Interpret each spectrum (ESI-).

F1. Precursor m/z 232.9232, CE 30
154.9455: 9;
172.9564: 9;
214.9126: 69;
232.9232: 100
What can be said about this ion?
Reads as inorganic or metal-containing ion. Retention time: 0.6 min.

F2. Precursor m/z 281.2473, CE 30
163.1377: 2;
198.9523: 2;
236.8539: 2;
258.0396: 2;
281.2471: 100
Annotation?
Tentative composition C18H33O2-. A better scan would help confirm this. Retention time: 0.6 min.

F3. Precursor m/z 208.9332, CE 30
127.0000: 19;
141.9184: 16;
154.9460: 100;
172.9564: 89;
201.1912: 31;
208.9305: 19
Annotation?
Mass differences fit HCl to 172.9564. Tentative composition C7H4Cl3O-. Retention time: 0.6 min.

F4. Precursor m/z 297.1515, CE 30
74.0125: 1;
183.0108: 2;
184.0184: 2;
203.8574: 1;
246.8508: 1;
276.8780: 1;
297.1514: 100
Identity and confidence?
Likely formula C16H26O3S ([M-H]-, ion C16H25O3S-). Likely class: Benzene and substituted derivatives. A better scan would help confirm this. Retention time: 0.6 min.
Structure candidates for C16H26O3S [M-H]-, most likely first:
- 4-decan-2-ylbenzenesulfonic acid, CCCCCCCCC(C)c1ccc(S(=O)(=O)O)cc1 0.21
- 4-decan-3-ylbenzenesulfonic acid, CCCCCCCC(CC)c1ccc(S(=O)(=O)O)cc1 0.05
- C10-LAS, CCCCCCC(CCC)c1ccc(S(=O)(=O)O)cc1 0.04
- 4-decan-5-ylbenzenesulfonic acid, CCCCCC(CCCC)c1ccc(S(=O)(=O)O)cc1 0.04
- not listed 0.66

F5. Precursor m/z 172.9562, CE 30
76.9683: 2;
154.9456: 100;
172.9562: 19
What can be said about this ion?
Mass differences fit H2O to 154.9456. Tentative composition C7H3Cl2O-. May be an in-source fragment. Retention time: 0.7 min.

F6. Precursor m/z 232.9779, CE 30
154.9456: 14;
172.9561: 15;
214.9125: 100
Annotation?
Reads as inorganic or metal-containing ion. The spectrum may be mixed. Retention time: 0.7 min.

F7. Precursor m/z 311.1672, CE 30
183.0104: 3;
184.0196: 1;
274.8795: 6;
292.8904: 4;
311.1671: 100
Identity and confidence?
Tentative composition C17H27O3S-. A better scan would help confirm this. Retention time: 0.7 min.

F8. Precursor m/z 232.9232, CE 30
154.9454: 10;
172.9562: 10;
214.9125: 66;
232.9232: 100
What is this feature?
Reads as inorganic or metal-containing ion. Retention time: 0.7 min.

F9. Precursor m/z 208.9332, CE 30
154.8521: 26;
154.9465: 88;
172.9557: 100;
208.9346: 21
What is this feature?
Mass differences fit HCl to 172.9557. Tentative composition C7H4Cl3O-. A better scan would help confirm this. Retention time: 0.7 min.

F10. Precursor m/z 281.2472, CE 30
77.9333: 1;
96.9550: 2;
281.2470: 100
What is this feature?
Tentative composition C18H33O2-. A better scan would help confirm this. Retention time: 0.7 min.

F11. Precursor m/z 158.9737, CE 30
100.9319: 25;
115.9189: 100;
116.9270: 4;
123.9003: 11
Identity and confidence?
Reads as inorganic or metal-containing ion. Retention time: 0.7 min.

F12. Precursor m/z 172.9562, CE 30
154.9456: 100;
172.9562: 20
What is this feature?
Mass differences fit H2O to 154.9456. Tentative composition C7H3Cl2O-. May be an in-source fragment. Retention time: 0.7 min.

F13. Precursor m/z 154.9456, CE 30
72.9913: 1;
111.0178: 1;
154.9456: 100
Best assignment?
Tentative composition C7HCl2-. May be an in-source fragment. Retention time: 0.7 min.

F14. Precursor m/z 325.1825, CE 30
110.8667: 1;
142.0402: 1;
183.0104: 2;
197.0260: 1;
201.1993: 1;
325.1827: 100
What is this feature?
Ion formula C18H29O3S-; adduct and structure open. A better scan would help confirm this. Retention time: 0.7 min.

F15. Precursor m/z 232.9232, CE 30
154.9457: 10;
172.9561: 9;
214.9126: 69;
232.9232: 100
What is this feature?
Reads as inorganic or metal-containing ion. A better scan would help confirm this. Retention time: 0.7 min.

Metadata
Source: Homo sapiens
MS platform: Thermo Q Exactive Plus Orbitrap
Study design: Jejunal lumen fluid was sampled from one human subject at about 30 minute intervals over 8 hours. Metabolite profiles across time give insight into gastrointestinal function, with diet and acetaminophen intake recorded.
Sample: material: jejunum lumen supernatant; time: time point 18; method: CSH, negative mode; factor: Time point 18
Dataset: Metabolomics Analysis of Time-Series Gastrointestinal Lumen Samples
